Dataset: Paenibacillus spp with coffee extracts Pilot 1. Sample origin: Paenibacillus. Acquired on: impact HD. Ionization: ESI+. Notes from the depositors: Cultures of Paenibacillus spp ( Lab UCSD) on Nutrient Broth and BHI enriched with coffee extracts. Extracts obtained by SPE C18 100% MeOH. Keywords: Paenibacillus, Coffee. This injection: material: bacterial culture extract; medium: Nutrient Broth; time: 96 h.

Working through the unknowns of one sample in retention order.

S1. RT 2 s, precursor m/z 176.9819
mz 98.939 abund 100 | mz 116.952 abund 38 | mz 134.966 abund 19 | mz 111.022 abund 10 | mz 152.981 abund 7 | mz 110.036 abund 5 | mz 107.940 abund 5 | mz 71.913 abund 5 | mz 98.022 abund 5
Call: Likely inorganic or metal-containing ion. Confidence 0.80.

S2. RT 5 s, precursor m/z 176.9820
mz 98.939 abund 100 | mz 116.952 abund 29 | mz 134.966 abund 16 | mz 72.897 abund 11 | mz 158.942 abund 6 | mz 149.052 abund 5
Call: Likely inorganic or metal-containing ion. Confidence 0.80.

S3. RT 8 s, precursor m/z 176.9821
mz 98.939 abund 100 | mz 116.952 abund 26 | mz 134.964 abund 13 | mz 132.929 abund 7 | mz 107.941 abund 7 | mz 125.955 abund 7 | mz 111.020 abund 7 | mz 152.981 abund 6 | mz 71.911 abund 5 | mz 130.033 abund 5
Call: Likely inorganic or metal-containing ion. Confidence 0.80.

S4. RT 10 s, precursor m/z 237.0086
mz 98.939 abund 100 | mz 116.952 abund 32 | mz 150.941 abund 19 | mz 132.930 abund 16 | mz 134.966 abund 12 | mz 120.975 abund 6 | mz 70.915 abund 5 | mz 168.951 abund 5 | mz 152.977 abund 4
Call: Likely inorganic or metal-containing ion. Confidence 0.80.

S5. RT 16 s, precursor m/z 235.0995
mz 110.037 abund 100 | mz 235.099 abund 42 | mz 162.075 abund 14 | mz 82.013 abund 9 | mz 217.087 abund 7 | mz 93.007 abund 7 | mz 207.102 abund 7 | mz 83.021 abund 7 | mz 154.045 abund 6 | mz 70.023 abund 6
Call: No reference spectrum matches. Formula candidates: C10H19O4S+, score 0.24.

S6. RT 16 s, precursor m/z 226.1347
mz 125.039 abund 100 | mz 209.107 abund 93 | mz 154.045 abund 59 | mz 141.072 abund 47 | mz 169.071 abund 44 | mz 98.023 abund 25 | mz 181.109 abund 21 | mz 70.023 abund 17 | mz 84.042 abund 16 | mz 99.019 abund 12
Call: C14H16N3+; most likely C14H15N3 as [M+H]+. No structure assigned. Some main peaks are unassigned, so the spectrum may be mixed.

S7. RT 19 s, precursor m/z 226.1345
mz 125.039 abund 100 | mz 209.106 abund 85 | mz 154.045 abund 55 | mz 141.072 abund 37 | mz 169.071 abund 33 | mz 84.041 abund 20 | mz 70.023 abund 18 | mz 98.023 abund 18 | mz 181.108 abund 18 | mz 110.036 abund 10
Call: C14H16N3+; most likely C14H15N3 as [M+H]+. No structure assigned. Some main peaks are unassigned, so the spectrum may be mixed.

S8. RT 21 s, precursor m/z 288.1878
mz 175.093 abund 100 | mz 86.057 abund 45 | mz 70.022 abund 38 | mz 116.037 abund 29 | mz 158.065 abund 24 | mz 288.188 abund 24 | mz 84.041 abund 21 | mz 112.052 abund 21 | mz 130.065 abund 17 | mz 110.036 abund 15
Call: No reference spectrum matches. Formula: undetermined.
